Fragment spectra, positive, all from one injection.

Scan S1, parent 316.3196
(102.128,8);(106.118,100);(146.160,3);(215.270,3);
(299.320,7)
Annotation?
Ion formula probably C19H42NO2+. This scan alone may not settle the call. Much of the strong signal is not assigned to this ion. Retention time: 677 s.

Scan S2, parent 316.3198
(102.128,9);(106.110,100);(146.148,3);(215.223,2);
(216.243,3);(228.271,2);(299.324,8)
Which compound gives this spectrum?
Ion formula probably C19H42NO2+. This scan alone may not settle the call. Much of the strong signal is not assigned to this ion. Retention time: 680 s.

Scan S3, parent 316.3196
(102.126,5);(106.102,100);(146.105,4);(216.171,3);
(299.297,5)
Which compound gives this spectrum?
Ion formula probably C19H42NO2+. This scan alone may not settle the call. Much of the strong signal is not assigned to this ion. Retention time: 676 s.

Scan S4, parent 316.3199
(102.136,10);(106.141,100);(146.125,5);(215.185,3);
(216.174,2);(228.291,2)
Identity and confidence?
Ion formula probably C19H42NO2+. This scan alone may not settle the call. Much of the strong signal is not assigned to this ion. Retention time: 681 s.

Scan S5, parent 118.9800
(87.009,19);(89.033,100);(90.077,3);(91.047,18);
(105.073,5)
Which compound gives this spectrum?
Reads as inorganic or metal-containing ion. This scan alone may not settle the call. Retention time: 680 s.

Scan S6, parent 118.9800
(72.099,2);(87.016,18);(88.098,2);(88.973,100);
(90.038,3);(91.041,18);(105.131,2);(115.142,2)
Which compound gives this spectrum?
Reads as inorganic or metal-containing ion. Retention time: 683 s.

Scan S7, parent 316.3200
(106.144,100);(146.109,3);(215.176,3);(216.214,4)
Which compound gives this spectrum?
Ion formula probably C19H42NO2+. This scan alone may not settle the call. Much of the strong signal is not assigned to this ion. Retention time: 682 s.

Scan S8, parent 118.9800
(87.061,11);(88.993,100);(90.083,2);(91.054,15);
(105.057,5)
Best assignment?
Reads as inorganic or metal-containing ion. This scan alone may not settle the call. Retention time: 678 s.

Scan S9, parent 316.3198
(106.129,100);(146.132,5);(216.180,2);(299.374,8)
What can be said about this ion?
Ion formula probably C19H42NO2+. This scan alone may not settle the call. Much of the strong signal is not assigned to this ion. Retention time: 679 s.

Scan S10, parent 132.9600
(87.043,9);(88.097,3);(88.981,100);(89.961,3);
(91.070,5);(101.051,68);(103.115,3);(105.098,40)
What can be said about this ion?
Reads as inorganic or metal-containing ion. This scan alone may not settle the call. Retention time: 679 s.

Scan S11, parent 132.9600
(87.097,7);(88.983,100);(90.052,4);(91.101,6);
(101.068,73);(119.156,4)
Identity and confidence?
Reads as inorganic or metal-containing ion. This scan alone may not settle the call. Retention time: 681 s.

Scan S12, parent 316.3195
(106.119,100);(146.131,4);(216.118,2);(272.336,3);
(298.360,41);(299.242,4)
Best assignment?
Ion formula probably C19H42NO2+. This scan alone may not settle the call. Much of the strong signal is not assigned to this ion. Retention time: 675 s.

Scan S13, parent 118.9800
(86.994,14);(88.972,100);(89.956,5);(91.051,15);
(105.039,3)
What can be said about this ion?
Reads as inorganic or metal-containing ion. This scan alone may not settle the call. Retention time: 681 s.

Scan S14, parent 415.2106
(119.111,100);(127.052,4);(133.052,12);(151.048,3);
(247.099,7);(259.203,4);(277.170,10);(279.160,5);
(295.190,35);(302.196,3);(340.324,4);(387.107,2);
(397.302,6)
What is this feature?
Ion formula probably C22H32NaO6+. This scan alone may not settle the call. Much of the strong signal is not assigned to this ion. Retention time: 684 s.

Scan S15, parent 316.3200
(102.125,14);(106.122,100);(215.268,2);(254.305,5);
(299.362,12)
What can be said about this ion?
Ion formula probably C19H42NO2+. This scan alone may not settle the call. Much of the strong signal is not assigned to this ion. Retention time: 685 s.

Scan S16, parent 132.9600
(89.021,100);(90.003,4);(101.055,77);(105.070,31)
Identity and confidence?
Reads as inorganic or metal-containing ion. This scan alone may not settle the call. Retention time: 683 s.

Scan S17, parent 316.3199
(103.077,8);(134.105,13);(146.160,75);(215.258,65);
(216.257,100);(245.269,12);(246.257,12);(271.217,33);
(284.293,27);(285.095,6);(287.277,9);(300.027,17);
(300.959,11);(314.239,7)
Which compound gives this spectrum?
Ion formula probably C19H42NO2+. This scan alone may not settle the call. Much of the strong signal is not assigned to this ion. Retention time: 683 s.

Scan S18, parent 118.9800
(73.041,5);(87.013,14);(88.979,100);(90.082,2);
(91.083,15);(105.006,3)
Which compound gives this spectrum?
Reads as inorganic or metal-containing ion. This scan alone may not settle the call. Retention time: 684 s.

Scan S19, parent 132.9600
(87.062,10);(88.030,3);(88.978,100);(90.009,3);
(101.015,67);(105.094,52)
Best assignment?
Reads as inorganic or metal-containing ion. This scan alone may not settle the call. Retention time: 675 s.

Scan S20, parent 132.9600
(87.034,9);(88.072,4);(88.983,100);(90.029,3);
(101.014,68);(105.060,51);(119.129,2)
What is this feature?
Reads as inorganic or metal-containing ion. This scan alone may not settle the call. Retention time: 676 s.

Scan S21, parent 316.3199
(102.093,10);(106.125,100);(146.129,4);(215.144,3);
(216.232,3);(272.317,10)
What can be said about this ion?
Ion formula probably C19H42NO2+. This scan alone may not settle the call. Much of the strong signal is not assigned to this ion. Retention time: 678 s.

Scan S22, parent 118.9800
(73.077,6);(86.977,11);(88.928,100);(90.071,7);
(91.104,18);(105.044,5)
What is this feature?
Reads as inorganic or metal-containing ion. This scan alone may not settle the call. Retention time: 677 s.

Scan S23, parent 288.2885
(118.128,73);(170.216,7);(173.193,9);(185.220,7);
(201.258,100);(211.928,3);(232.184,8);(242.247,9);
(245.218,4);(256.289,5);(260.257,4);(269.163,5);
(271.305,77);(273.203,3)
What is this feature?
Ion formula probably C17H38NO2+. This scan alone may not settle the call. Much of the strong signal is not assigned to this ion. Retention time: 676 s.

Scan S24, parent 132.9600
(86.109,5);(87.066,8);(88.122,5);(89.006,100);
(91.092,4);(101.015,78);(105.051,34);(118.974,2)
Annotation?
Reads as inorganic or metal-containing ion. This scan alone may not settle the call. Retention time: 680 s.

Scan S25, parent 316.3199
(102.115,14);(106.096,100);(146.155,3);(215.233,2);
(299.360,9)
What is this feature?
Ion formula probably C19H42NO2+. This scan alone may not settle the call. Much of the strong signal is not assigned to this ion. Retention time: 684 s.

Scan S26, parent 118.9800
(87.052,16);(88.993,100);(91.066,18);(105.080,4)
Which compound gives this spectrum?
Reads as inorganic or metal-containing ion. This scan alone may not settle the call. Retention time: 682 s.

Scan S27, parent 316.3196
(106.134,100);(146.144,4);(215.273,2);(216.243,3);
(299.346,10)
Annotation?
Ion formula probably C19H42NO2+. This scan alone may not settle the call. Much of the strong signal is not assigned to this ion. Retention time: 677 s.

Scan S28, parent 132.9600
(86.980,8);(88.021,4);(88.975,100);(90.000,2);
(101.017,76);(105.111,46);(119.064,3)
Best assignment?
Reads as inorganic or metal-containing ion. This scan alone may not settle the call. Retention time: 679 s.

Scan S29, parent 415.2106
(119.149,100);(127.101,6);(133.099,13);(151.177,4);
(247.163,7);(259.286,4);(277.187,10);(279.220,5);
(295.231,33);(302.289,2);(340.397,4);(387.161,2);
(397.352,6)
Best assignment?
Ion formula probably C24H31O6+. This scan alone may not settle the call. Much of the strong signal is not assigned to this ion. Retention time: 685 s.

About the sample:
Organism: Homo sapiens
Instrument: LTQ Orbitrap Velos (Thermo Scientific)
Sample metadata: material: maternal plasma
Project: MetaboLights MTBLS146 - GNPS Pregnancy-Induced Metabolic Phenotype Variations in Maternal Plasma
Tags: Homo sapiens
Accession: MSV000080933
